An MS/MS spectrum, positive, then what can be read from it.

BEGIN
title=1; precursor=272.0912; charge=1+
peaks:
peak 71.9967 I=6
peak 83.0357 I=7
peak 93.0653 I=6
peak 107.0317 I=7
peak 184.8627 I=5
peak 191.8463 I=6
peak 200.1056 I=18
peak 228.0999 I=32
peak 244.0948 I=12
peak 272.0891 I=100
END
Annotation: Ion formula probably C15H14NO4+. Estimated probability 0.65. tR 6.4 min.
Fragment ions: m/z 272.0891 C15H14NO4+ precursor | m/z 244.0948 C14H14NO3+ | m/z 228.0999 C14H14NO2+ | m/z 200.1056 C13H14NO+
Chance of each structure for C15H13NO4 [M+H]+: 4-(1,3-dioxo-4,5,6,7-tetrahydroisoindol-2-yl)benzoic acid, O=C(O)c1ccc(N2C(=O)C3=C(CCCC3)C2=O)cc1 (0.29) | none of these (0.71)

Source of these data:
Mass spectrometer: LTQ Orbitrap Elite
Run type: pooled QC
Dataset: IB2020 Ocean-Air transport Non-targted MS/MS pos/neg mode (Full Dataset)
